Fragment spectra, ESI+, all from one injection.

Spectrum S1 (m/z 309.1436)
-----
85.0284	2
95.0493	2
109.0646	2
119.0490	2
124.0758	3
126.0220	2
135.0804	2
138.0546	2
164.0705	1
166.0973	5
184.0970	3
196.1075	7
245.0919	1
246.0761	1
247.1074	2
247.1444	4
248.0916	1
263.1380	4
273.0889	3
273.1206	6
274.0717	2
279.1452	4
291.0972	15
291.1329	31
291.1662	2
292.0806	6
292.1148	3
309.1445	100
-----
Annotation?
Small ions: 166.0973 C8H12N3O+, 135.0804 C9H11O+, 124.0758 C7H10NO+, 95.0493 C6H7O+, 85.0284 C4H5O2+. Formula: undetermined. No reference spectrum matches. Observed at 2.3 min.

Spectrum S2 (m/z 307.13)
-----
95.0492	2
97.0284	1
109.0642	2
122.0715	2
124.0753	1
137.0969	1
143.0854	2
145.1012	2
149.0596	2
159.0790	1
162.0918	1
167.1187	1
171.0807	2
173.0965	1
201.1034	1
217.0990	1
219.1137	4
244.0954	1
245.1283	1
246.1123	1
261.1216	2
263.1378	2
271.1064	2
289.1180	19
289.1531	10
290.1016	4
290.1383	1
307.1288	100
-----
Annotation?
Small ions: 167.1187 C9H15N2O+, 145.1012 C11H13+, 143.0854 C11H11+, 122.0715 C6H8N3+, 97.0284 C5H5O2+, 95.0492 C6H7O+. Formula: undetermined. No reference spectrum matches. Observed at 2.3 min.

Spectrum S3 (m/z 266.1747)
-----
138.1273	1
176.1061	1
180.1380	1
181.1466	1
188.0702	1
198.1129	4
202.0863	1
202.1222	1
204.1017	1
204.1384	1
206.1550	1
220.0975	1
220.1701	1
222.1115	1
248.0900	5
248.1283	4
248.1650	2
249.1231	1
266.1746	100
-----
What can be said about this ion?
Small ions: 138.1273 C9H16N+. Formula: undetermined. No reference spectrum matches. Observed at 2.3 min.

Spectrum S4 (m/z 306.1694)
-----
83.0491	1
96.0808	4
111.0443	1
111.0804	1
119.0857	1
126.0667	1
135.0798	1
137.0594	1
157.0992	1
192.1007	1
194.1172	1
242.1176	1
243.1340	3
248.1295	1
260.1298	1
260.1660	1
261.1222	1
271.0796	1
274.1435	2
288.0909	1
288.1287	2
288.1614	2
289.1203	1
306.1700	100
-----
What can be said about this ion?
Small ions: 119.0857 C9H11+, 111.0804 C7H11O+, 111.0443 C6H7O2+, 96.0808 C6H10N+, 83.0491 C5H7O+. Formula: undetermined. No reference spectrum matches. Observed at 2.3 min.

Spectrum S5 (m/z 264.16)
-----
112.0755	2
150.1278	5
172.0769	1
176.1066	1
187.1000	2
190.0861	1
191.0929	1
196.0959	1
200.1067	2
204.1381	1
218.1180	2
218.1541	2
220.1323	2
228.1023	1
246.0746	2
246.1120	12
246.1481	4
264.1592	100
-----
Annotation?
Small ions: 150.1278 C10H16N+. Formula: undetermined. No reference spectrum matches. Observed at 2.3 min.

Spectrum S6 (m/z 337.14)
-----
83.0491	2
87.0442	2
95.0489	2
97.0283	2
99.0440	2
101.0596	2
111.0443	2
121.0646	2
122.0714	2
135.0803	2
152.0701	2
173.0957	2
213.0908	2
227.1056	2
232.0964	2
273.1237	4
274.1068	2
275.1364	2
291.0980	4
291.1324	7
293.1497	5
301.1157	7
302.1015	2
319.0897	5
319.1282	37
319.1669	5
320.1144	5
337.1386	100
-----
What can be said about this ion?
Small ions: 122.0714 C6H8N3+, 111.0443 C6H7O2+, 101.0596 C5H9O2+, 87.0442 C4H7O2+. Formula: undetermined. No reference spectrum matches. Observed at 2.2 min.

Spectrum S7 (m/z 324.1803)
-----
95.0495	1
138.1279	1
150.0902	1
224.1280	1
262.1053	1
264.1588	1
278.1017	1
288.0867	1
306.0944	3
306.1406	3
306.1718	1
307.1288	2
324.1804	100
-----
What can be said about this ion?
Small ions: 138.1279 C9H16N+, 95.0495 C6H7O+. Formula: undetermined. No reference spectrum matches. Observed at 2.2 min.

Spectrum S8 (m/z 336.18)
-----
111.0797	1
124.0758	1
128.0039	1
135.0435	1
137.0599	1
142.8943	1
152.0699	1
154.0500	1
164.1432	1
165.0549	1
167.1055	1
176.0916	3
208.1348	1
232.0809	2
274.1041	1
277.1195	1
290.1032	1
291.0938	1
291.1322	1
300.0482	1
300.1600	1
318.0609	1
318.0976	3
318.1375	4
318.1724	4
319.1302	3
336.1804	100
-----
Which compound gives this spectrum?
Small ions: 164.1432 C11H18N+, 154.0500 C7H8NO3+, 124.0758 C7H10NO+. Formula: undetermined. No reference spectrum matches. Observed at 2.3 min.

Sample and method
Source given for the study: environmental samples
Instrument: Q Exactive
Setting: coral reef
Extract: PPL solid phase extraction
Material: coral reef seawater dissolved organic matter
Project: Coral Reef DOM - HRAMP
Tags: Coral reef, DOM, Dissolved Organic Matter, Environmental Metabolomics
MassIVE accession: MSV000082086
